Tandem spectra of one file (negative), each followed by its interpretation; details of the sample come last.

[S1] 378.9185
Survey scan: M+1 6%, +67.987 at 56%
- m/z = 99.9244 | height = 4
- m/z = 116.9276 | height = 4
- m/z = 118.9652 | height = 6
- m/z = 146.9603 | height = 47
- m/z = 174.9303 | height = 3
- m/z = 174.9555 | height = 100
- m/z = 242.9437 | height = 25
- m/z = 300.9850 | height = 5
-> Reads as inorganic or metal-containing ion. (p = 0.80). It comes off at 10.1 min. CE 40.

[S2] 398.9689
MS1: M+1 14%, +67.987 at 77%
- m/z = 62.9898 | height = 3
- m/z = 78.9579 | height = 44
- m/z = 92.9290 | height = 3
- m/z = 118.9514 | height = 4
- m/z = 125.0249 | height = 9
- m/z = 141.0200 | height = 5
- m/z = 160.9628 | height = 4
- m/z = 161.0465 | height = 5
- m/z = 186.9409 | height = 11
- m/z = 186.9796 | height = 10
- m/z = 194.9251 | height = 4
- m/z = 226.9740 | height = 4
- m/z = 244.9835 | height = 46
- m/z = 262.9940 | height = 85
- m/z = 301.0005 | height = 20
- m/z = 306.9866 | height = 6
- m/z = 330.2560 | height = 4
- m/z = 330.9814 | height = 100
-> Reads as inorganic or metal-containing ion. (p = 0.80). It comes off at 10.1 min. CE 40.

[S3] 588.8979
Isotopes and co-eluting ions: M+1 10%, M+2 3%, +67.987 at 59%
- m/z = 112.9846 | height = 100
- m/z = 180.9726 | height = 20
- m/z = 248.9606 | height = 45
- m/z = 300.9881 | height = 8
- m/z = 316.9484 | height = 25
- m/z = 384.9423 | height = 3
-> Reads as inorganic or metal-containing ion. (p = 0.80). It comes off at 10.1 min. CE 40.

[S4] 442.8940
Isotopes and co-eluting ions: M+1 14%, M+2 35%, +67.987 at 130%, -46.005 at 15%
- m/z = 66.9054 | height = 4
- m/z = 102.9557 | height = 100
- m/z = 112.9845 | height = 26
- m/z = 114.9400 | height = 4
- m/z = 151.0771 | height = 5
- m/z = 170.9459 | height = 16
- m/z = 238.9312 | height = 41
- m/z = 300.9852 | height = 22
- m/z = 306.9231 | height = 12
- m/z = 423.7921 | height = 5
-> Reads as inorganic or metal-containing ion. (p = 0.80). It comes off at 10.1 min. CE 40.

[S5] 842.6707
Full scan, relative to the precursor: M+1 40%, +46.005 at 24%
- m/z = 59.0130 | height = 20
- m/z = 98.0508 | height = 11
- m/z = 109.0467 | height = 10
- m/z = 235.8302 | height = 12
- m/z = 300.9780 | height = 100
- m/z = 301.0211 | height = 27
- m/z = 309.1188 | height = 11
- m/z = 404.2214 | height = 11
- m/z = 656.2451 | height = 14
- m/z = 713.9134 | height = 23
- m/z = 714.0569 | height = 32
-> Tentative composition C48H92NO10-. A better scan would help confirm this. Some main peaks are unassigned, so the spectrum may be mixed. It comes off at 10.1 min. CE 40.

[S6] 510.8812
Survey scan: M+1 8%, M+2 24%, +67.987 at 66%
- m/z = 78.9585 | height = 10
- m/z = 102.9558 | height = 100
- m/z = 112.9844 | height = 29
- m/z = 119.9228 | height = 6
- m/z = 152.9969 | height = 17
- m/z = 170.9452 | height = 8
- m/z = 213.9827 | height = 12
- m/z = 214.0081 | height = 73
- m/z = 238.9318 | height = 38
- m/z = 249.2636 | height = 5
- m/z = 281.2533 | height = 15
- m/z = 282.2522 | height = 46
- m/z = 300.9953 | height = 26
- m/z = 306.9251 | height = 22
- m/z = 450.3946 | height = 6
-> Reads as inorganic or metal-containing ion. (p = 0.80). It comes off at 10.1 min. CE 40.

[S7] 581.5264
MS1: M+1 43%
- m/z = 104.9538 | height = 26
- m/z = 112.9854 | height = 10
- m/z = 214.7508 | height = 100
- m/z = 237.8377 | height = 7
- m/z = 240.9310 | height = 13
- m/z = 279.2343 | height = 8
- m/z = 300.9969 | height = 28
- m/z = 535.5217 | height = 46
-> Tentative composition C35H69N2O4-. Another ion of the same compound would help confirm this. Some main peaks are unassigned, so the spectrum may be mixed. It comes off at 10.2 min. CE 40.

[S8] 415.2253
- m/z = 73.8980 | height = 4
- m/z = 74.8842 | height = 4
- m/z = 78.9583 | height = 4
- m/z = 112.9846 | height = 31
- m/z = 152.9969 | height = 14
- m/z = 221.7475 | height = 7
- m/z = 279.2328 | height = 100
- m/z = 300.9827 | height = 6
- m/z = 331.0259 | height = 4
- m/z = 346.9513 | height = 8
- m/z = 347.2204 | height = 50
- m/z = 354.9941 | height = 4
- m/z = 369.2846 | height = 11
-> Composition C21H36O6P-; not identified further. Another ion of the same compound would help confirm this. The spectrum may be mixed. It comes off at 10.2 min. CE 40.

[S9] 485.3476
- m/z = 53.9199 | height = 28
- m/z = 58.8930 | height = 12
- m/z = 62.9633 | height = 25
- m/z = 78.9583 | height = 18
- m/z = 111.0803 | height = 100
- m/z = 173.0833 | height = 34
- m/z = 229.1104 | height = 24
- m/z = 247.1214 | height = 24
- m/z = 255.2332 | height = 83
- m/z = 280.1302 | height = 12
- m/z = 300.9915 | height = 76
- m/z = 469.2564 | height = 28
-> Composition C27H49O7-; not identified further. A better scan would help confirm this. The spectrum may be mixed. It comes off at 10.2 min. CE 40.

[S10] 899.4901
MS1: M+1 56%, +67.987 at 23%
- m/z = 131.0147 | height = 18
- m/z = 153.8253 | height = 19
- m/z = 182.1086 | height = 19 | annotation = C14H14-•
- m/z = 300.9659 | height = 39
- m/z = 301.0078 | height = 100 | annotation = C9H11NaO8P-
- m/z = 710.4349 | height = 24
- m/z = 717.7905 | height = 17
-> A weak lead: PI 34:3, C43H77O13P, [M-H+HCOONa]-. Another ion of the same compound would help confirm this. (p = 0.68). It comes off at 10.2 min. CE 40.

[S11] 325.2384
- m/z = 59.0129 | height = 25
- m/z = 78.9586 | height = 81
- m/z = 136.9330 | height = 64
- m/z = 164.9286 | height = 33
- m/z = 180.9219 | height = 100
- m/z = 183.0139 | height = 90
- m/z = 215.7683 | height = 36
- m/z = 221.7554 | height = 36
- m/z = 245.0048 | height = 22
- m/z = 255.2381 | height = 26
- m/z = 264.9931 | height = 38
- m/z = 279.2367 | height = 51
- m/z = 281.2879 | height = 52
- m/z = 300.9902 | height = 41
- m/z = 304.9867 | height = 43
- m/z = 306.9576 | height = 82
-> Tentative composition C19H33O4-. The spectrum may be mixed. It comes off at 10.2 min. CE 40.

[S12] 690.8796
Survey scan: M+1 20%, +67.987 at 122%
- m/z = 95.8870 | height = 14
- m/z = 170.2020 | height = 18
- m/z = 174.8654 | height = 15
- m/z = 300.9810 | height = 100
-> Reads as inorganic or metal-containing ion. (p = 0.65). It comes off at 10.2 min. CE 40.

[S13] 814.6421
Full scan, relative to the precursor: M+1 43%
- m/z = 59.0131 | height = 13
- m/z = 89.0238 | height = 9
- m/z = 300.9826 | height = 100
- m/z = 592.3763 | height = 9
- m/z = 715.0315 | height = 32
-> Tentative composition C46H88NO10-. Some main peaks are unassigned, so the spectrum may be mixed. It comes off at 10.2 min. CE 40.

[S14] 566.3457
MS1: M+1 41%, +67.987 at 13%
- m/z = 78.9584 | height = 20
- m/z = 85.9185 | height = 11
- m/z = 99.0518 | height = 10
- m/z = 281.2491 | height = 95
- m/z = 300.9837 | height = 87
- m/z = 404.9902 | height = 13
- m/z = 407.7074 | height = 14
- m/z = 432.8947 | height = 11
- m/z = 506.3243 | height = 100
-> Tentative composition C27H53NO9P-. A better scan would help confirm this. It comes off at 10.2 min. CE 40.

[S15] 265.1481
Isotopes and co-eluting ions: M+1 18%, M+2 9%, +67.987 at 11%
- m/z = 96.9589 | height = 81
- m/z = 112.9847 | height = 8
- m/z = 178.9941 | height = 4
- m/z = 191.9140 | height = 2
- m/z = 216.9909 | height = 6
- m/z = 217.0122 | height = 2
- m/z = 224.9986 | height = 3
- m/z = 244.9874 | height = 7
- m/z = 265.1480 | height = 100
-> Tentative formulas, best first: C12H25O4S- (score 0.46, explains 33%). It comes off at 10.2 min. CE 40.

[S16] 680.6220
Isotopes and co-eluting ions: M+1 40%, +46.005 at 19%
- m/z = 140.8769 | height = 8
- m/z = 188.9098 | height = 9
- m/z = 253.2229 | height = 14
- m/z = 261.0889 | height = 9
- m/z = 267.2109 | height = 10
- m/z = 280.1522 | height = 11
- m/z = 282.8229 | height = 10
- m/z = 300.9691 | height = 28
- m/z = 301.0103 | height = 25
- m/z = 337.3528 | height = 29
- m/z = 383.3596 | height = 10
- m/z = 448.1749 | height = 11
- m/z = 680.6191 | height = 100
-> Tentative composition C42H82NO5-. A better scan would help confirm this. Some main peaks are unassigned, so the spectrum may be mixed. It comes off at 10.2 min. CE 40.

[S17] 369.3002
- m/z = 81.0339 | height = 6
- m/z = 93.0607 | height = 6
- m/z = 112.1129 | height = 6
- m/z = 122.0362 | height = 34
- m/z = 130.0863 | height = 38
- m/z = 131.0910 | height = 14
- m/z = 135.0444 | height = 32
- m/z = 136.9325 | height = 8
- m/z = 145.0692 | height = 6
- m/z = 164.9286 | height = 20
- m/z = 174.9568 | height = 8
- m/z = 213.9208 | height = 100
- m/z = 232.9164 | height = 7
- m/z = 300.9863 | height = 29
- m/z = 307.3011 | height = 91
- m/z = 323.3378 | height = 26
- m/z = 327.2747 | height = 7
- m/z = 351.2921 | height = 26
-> Tentative composition C22H41O4-. The spectrum may be mixed. It comes off at 10.2 min. CE 40.

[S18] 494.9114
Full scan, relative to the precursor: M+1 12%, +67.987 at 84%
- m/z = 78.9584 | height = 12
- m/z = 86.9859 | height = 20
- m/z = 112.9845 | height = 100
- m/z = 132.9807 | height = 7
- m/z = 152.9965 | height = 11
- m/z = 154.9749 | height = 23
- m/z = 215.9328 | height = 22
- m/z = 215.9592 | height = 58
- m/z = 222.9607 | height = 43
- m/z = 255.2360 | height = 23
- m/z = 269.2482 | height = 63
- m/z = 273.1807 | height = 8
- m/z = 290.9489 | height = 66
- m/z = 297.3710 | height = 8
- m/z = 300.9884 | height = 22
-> Reads as inorganic or metal-containing ion. (p = 0.80). It comes off at 10.2 min. CE 40.

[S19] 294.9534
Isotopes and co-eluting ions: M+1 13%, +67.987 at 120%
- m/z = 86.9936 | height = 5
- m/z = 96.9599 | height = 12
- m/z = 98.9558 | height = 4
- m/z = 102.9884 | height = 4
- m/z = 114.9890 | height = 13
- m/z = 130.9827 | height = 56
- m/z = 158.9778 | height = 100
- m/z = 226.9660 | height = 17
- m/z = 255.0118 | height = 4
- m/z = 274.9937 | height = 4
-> Reads as inorganic or metal-containing ion. (p = 0.80). It comes off at 10.2 min. CE 40.

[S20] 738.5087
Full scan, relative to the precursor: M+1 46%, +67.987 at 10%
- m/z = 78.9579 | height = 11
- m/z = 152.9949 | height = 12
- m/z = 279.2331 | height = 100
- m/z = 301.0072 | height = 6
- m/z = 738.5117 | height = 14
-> Tentative composition C41H73NO8P-. A better scan would help confirm this. It comes off at 10.2 min. CE 40.

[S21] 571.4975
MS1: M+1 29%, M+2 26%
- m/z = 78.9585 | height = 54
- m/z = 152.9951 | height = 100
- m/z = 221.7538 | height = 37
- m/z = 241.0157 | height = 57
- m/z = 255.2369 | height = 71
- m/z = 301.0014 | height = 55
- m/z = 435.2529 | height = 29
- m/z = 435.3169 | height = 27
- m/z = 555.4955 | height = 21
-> Tentative composition C34H68ClN2O2-. Another ion of the same compound would help confirm this. Some main peaks are unassigned, so the spectrum may be mixed. It comes off at 10.2 min. CE 40.

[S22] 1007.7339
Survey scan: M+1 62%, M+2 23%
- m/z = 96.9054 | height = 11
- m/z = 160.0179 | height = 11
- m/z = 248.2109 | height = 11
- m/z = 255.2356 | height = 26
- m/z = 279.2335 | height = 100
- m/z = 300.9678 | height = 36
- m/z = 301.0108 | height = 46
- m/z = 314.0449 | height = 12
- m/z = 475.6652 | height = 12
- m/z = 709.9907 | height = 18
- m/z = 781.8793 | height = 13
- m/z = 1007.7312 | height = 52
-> Tentative composition C58H104O11P-. It comes off at 10.2 min. CE 40.

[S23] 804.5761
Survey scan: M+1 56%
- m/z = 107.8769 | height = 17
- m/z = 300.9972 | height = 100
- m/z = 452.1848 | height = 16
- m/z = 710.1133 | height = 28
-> Composition C43H83NO10P-; not identified further. It comes off at 10.2 min. CE 40.

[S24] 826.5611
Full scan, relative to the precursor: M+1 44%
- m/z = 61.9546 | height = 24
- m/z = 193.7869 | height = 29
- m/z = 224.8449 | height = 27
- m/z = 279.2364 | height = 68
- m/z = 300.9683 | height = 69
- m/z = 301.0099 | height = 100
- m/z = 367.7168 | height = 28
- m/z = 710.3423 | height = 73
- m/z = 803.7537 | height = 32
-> Likely the lipid PC 36:4 (C44H80NO8P, [M+HCOO]-). Some main peaks are unassigned, so the spectrum may be mixed. It comes off at 10.3 min. CE 40.

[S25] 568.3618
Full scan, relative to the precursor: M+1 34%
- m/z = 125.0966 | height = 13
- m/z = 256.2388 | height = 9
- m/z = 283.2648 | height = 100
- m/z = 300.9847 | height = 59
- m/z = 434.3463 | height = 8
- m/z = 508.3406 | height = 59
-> Composition C27H55NO9P-; not identified further. It comes off at 10.3 min. CE 40.

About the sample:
Organism: Triticum aestivum
Mass spectrometer: Thermo Q Exactive HF-X Orbitrap
Method: negative polarity, C18
Strain: Zhoumai 22
Extract: 80% methanol
Material: grain
Sample: cultivar: ZM22; chromatography: Reversed phase; Thermo Hypersil GOLD C18 (100 x 2.1mm, 1.9um)
Data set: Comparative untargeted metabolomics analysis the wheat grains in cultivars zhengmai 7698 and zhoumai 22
